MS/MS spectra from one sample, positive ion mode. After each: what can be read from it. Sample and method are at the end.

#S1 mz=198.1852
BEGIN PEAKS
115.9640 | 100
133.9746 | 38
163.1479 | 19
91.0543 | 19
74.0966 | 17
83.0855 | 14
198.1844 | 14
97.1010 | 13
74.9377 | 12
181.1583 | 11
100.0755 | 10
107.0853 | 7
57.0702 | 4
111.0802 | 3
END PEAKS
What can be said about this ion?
The ion is C12H24NO+. Much of the strong signal is not assigned to this ion. Eluted at 240 s.

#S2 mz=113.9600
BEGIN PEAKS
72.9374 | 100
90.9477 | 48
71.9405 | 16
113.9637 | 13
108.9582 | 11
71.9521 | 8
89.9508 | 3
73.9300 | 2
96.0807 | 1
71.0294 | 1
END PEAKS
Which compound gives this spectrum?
Likely inorganic or metal-containing ion. Eluted at 241 s.

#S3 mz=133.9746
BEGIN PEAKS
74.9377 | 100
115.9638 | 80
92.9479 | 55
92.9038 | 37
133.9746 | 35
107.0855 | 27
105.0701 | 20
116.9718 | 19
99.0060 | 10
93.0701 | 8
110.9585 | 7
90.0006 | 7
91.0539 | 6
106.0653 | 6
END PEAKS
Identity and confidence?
Likely inorganic or metal-containing ion. Eluted at 248 s.

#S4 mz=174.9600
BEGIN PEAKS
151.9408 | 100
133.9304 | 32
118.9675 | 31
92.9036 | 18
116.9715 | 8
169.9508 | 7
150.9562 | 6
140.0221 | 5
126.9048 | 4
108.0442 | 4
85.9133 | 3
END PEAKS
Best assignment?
Likely inorganic or metal-containing ion. Eluted at 256 s.

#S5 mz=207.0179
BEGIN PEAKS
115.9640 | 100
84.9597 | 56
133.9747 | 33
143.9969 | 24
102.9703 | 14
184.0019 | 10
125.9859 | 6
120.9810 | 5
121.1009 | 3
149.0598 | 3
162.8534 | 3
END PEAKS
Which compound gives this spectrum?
Likely inorganic or metal-containing ion. Eluted at 257 s.

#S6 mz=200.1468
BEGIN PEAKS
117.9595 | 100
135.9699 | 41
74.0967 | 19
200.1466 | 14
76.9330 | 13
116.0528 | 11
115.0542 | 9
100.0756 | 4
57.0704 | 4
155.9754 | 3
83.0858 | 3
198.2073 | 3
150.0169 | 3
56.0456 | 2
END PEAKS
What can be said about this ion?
The ion is C11H22NS+. This scan alone may not settle the call. Much of the strong signal is not assigned to this ion. Eluted at 261 s.

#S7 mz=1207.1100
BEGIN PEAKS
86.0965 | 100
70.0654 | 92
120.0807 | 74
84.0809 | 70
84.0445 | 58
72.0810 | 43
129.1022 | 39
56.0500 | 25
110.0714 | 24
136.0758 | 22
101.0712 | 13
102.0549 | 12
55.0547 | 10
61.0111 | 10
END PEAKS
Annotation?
Fragments with one fitting formula: 136.0758 C8H10NO+, 129.1022 C6H13N2O+, 120.0807 C8H10N+, 110.0714 C5H8N3+, 102.0549 C4H8NO2+, 101.0712 C4H9N2O+, 86.0965 C5H12N+, 84.0809 C5H10N+, 84.0445 C4H6NO+, 72.0810 C4H10N+, 70.0654 C4H8N+, 56.0500 C3H6N+, 55.0547 C4H7+. Eluted at 269 s.

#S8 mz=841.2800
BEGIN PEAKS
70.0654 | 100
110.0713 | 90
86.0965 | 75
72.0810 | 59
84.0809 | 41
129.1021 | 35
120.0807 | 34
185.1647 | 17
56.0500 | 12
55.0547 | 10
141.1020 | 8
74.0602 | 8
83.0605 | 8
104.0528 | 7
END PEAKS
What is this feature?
Fragments with one fitting formula: 141.1020 C7H13N2O+, 129.1021 C6H13N2O+, 120.0807 C8H10N+, 110.0713 C5H8N3+, 86.0965 C5H12N+, 84.0809 C5H10N+, 83.0605 C4H7N2+, 74.0602 C3H8NO+, 72.0810 C4H10N+, 70.0654 C4H8N+, 56.0500 C3H6N+, 55.0547 C4H7+. Eluted at 273 s.

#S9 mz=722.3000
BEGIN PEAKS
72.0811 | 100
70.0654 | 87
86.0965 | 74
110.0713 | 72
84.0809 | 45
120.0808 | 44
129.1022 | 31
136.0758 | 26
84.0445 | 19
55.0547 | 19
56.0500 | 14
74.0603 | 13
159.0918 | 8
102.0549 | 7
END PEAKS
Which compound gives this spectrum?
Fragments with one fitting formula: 159.0918 C10H11N2+, 136.0758 C8H10NO+, 129.1022 C6H13N2O+, 120.0808 C8H10N+, 110.0713 C5H8N3+, 102.0549 C4H8NO2+, 86.0965 C5H12N+, 84.0809 C5H10N+, 84.0445 C4H6NO+, 74.0603 C3H8NO+, 72.0811 C4H10N+, 70.0654 C4H8N+, 56.0500 C3H6N+, 55.0547 C4H7+. Eluted at 275 s.

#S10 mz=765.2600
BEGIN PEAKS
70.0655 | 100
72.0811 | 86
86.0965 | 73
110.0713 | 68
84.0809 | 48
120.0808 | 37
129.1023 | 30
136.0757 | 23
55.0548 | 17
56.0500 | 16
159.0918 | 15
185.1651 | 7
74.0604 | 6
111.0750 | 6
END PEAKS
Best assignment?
Fragments with one fitting formula: 159.0918 C10H11N2+, 136.0757 C8H10NO+, 129.1023 C6H13N2O+, 120.0808 C8H10N+, 110.0713 C5H8N3+, 86.0965 C5H12N+, 84.0809 C5H10N+, 74.0604 C3H8NO+, 72.0811 C4H10N+, 70.0655 C4H8N+, 56.0500 C3H6N+, 55.0548 C4H7+. Eluted at 276 s.

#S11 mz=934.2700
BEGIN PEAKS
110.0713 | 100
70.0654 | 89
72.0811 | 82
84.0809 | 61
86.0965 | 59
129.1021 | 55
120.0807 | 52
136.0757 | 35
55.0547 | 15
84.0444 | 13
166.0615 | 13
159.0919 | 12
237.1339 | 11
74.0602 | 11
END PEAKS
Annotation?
Fragments with one fitting formula: 159.0919 C10H11N2+, 136.0757 C8H10NO+, 129.1021 C6H13N2O+, 120.0807 C8H10N+, 110.0713 C5H8N3+, 86.0965 C5H12N+, 84.0809 C5H10N+, 84.0444 C4H6NO+, 74.0602 C3H8NO+, 72.0811 C4H10N+, 70.0654 C4H8N+, 55.0547 C4H7+. Eluted at 276 s.

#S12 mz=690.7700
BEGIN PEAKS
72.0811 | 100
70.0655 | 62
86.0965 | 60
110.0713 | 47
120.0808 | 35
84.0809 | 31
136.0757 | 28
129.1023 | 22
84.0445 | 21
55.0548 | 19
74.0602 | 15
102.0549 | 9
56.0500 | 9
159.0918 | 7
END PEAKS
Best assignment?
Fragments with one fitting formula: 159.0918 C10H11N2+, 136.0757 C8H10NO+, 129.1023 C6H13N2O+, 120.0808 C8H10N+, 110.0713 C5H8N3+, 102.0549 C4H8NO2+, 86.0965 C5H12N+, 84.0809 C5H10N+, 84.0445 C4H6NO+, 74.0602 C3H8NO+, 72.0811 C4H10N+, 70.0655 C4H8N+, 56.0500 C3H6N+, 55.0548 C4H7+. Eluted at 276 s.

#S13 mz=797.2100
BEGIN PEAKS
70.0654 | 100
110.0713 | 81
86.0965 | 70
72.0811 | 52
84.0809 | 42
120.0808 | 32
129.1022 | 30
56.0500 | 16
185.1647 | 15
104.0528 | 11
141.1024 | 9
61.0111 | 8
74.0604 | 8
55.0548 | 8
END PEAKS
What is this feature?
Fragments with one fitting formula: 141.1024 C7H13N2O+, 129.1022 C6H13N2O+, 120.0808 C8H10N+, 110.0713 C5H8N3+, 86.0965 C5H12N+, 84.0809 C5H10N+, 74.0604 C3H8NO+, 72.0811 C4H10N+, 70.0654 C4H8N+, 56.0500 C3H6N+. Eluted at 277 s.

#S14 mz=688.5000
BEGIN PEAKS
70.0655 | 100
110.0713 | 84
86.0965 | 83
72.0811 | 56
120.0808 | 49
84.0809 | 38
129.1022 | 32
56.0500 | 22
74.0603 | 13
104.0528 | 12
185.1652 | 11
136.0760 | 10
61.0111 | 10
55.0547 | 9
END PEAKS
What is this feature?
Fragments with one fitting formula: 136.0760 C8H10NO+, 129.1022 C6H13N2O+, 120.0808 C8H10N+, 110.0713 C5H8N3+, 86.0965 C5H12N+, 84.0809 C5H10N+, 74.0603 C3H8NO+, 72.0811 C4H10N+, 70.0655 C4H8N+, 56.0500 C3H6N+, 55.0547 C4H7+. Eluted at 277 s.

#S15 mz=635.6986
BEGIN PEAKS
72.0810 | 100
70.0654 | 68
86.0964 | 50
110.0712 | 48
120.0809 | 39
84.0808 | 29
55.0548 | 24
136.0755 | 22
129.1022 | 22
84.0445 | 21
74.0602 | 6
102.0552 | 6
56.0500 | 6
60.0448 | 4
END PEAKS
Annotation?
Fragments with one fitting formula: 136.0755 C8H10NO+, 129.1022 C6H13N2O+, 120.0809 C8H10N+, 110.0712 C5H8N3+, 102.0552 C4H8NO2+, 86.0964 C5H12N+, 84.0808 C5H10N+, 84.0445 C4H6NO+, 74.0602 C3H8NO+, 72.0810 C4H10N+, 70.0654 C4H8N+, 56.0500 C3H6N+, 55.0548 C4H7+. Eluted at 278 s.

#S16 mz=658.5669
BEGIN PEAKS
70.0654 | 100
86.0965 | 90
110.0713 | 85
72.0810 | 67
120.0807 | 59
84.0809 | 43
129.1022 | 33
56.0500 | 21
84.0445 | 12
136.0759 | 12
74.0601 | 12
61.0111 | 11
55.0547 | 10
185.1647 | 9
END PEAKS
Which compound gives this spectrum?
Fragments with one fitting formula: 136.0759 C8H10NO+, 129.1022 C6H13N2O+, 120.0807 C8H10N+, 110.0713 C5H8N3+, 86.0965 C5H12N+, 84.0809 C5H10N+, 84.0445 C4H6NO+, 74.0601 C3H8NO+, 72.0810 C4H10N+, 70.0654 C4H8N+, 56.0500 C3H6N+, 55.0547 C4H7+. Eluted at 278 s.

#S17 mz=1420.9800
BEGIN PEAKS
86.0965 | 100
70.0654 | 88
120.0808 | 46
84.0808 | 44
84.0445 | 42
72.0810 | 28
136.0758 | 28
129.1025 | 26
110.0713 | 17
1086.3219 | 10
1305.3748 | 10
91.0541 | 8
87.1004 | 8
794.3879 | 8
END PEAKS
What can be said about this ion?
Fragments with one fitting formula: 136.0758 C8H10NO+, 129.1025 C6H13N2O+, 120.0808 C8H10N+, 110.0713 C5H8N3+, 91.0541 C7H7+, 86.0965 C5H12N+, 84.0808 C5H10N+, 84.0445 C4H6NO+, 72.0810 C4H10N+, 70.0654 C4H8N+. Eluted at 279 s.

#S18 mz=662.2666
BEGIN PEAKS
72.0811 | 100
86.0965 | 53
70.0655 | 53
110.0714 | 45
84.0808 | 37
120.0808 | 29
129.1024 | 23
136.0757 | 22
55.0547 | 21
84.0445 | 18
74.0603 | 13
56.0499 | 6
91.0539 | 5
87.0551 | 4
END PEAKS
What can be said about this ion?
Fragments with one fitting formula: 136.0757 C8H10NO+, 129.1024 C6H13N2O+, 120.0808 C8H10N+, 110.0714 C5H8N3+, 91.0539 C7H7+, 86.0965 C5H12N+, 84.0808 C5H10N+, 84.0445 C4H6NO+, 74.0603 C3H8NO+, 72.0811 C4H10N+, 70.0655 C4H8N+, 56.0499 C3H6N+, 55.0547 C4H7+. Eluted at 280 s.

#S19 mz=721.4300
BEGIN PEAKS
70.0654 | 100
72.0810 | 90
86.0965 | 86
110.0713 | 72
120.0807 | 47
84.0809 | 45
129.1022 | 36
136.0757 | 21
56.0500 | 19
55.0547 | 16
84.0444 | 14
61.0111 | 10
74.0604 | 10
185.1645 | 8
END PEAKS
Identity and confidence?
Fragments with one fitting formula: 136.0757 C8H10NO+, 129.1022 C6H13N2O+, 120.0807 C8H10N+, 110.0713 C5H8N3+, 86.0965 C5H12N+, 84.0809 C5H10N+, 84.0444 C4H6NO+, 74.0604 C3H8NO+, 72.0810 C4H10N+, 70.0654 C4H8N+, 56.0500 C3H6N+, 55.0547 C4H7+. Eluted at 280 s.

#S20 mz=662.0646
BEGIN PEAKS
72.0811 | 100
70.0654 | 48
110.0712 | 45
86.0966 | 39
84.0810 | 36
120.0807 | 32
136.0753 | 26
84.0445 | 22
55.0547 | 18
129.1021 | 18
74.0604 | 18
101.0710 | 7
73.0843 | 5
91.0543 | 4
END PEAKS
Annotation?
Fragments with one fitting formula: 136.0753 C8H10NO+, 129.1021 C6H13N2O+, 120.0807 C8H10N+, 110.0712 C5H8N3+, 101.0710 C4H9N2O+, 86.0966 C5H12N+, 84.0810 C5H10N+, 84.0445 C4H6NO+, 74.0604 C3H8NO+, 72.0811 C4H10N+, 70.0654 C4H8N+, 55.0547 C4H7+. Eluted at 281 s.

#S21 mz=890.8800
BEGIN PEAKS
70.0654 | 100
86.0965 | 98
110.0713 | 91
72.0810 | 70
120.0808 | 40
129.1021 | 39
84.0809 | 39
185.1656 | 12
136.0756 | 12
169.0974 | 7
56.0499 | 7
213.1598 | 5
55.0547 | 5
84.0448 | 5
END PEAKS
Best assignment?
Fragments with one fitting formula: 169.0974 C8H13N2O2+, 136.0756 C8H10NO+, 129.1021 C6H13N2O+, 120.0808 C8H10N+, 110.0713 C5H8N3+, 86.0965 C5H12N+, 84.0809 C5H10N+, 84.0448 C4H6NO+, 72.0810 C4H10N+, 70.0654 C4H8N+, 56.0499 C3H6N+, 55.0547 C4H7+. Eluted at 282 s.

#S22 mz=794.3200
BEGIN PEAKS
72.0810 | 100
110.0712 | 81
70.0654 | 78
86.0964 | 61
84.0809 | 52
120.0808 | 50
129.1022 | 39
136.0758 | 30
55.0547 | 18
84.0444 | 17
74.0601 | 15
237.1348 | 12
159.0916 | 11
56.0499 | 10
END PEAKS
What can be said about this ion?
Fragments with one fitting formula: 159.0916 C10H11N2+, 136.0758 C8H10NO+, 129.1022 C6H13N2O+, 120.0808 C8H10N+, 110.0712 C5H8N3+, 86.0964 C5H12N+, 84.0809 C5H10N+, 84.0444 C4H6NO+, 74.0601 C3H8NO+, 72.0810 C4H10N+, 70.0654 C4H8N+, 56.0499 C3H6N+, 55.0547 C4H7+. Eluted at 282 s.

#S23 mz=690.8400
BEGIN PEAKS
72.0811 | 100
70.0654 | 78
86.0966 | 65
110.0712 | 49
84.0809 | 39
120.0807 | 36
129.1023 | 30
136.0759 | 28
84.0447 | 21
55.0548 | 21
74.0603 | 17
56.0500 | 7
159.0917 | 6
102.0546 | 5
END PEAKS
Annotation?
Fragments with one fitting formula: 159.0917 C10H11N2+, 136.0759 C8H10NO+, 129.1023 C6H13N2O+, 120.0807 C8H10N+, 110.0712 C5H8N3+, 86.0966 C5H12N+, 84.0809 C5H10N+, 84.0447 C4H6NO+, 74.0603 C3H8NO+, 72.0811 C4H10N+, 70.0654 C4H8N+, 56.0500 C3H6N+, 55.0548 C4H7+. Eluted at 283 s.

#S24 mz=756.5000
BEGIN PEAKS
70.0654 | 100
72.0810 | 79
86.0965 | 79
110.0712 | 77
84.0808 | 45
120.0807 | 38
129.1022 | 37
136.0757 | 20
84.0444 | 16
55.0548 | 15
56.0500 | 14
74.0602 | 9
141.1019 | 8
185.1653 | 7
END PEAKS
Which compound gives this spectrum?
Fragments with one fitting formula: 141.1019 C7H13N2O+, 136.0757 C8H10NO+, 129.1022 C6H13N2O+, 120.0807 C8H10N+, 110.0712 C5H8N3+, 86.0965 C5H12N+, 84.0808 C5H10N+, 84.0444 C4H6NO+, 74.0602 C3H8NO+, 72.0810 C4H10N+, 70.0654 C4H8N+, 56.0500 C3H6N+. Candidate ion formulas, none certain: C39H70N3O11+ (score 0.39, explains 96%). Eluted at 284 s.

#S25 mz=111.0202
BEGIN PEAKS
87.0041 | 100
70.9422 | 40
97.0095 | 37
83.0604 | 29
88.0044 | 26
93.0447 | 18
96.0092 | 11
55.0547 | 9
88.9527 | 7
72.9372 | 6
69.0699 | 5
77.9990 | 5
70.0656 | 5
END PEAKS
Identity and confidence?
No annotation. Eluted at 285 s.

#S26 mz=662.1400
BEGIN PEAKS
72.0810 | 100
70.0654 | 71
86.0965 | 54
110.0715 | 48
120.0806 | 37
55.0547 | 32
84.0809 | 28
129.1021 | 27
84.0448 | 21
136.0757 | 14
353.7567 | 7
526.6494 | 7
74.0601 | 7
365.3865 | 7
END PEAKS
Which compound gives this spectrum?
Fragments with one fitting formula: 136.0757 C8H10NO+, 129.1021 C6H13N2O+, 120.0806 C8H10N+, 110.0715 C5H8N3+, 86.0965 C5H12N+, 84.0809 C5H10N+, 84.0448 C4H6NO+, 74.0601 C3H8NO+, 72.0810 C4H10N+, 70.0654 C4H8N+, 55.0547 C4H7+. Eluted at 289 s.

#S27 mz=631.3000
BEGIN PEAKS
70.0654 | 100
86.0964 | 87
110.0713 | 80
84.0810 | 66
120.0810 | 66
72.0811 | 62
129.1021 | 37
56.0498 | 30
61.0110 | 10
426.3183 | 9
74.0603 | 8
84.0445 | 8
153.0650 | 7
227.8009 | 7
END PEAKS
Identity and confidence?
Fragments with one fitting formula: 129.1021 C6H13N2O+, 120.0810 C8H10N+, 110.0713 C5H8N3+, 86.0964 C5H12N+, 84.0810 C5H10N+, 84.0445 C4H6NO+, 74.0603 C3H8NO+, 72.0811 C4H10N+, 70.0654 C4H8N+, 56.0498 C3H6N+. Eluted at 290 s.

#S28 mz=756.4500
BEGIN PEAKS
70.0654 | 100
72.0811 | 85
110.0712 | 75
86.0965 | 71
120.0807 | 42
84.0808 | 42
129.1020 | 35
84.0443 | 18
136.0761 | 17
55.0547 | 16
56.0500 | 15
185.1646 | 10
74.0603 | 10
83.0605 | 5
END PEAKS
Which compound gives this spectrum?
Fragments with one fitting formula: 136.0761 C8H10NO+, 129.1020 C6H13N2O+, 120.0807 C8H10N+, 110.0712 C5H8N3+, 86.0965 C5H12N+, 84.0808 C5H10N+, 84.0443 C4H6NO+, 74.0603 C3H8NO+, 72.0811 C4H10N+, 70.0654 C4H8N+, 56.0500 C3H6N+, 55.0547 C4H7+. Eluted at 291 s.

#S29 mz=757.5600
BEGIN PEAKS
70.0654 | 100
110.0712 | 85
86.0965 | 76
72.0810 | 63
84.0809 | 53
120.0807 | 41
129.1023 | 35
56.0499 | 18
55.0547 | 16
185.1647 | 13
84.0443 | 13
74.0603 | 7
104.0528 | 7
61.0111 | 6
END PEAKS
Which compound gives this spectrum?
Fragments with one fitting formula: 129.1023 C6H13N2O+, 120.0807 C8H10N+, 110.0712 C5H8N3+, 86.0965 C5H12N+, 84.0809 C5H10N+, 84.0443 C4H6NO+, 74.0603 C3H8NO+, 72.0810 C4H10N+, 70.0654 C4H8N+, 56.0499 C3H6N+, 55.0547 C4H7+. Eluted at 295 s.

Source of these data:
Sample origin: Homo sapiens
Mass spectrometer: Q Exactive
Sample metadata: time: Visit1; extract: methanol-water (4:1); clinical group: sleep deprivation; method: C18 positive mode Q Exactive; material: blood plasma; sampling clock time: 23:15
Title: ONR Primary - Human-Plasma
Tags: GNPS, metabolomics, sleep, humans
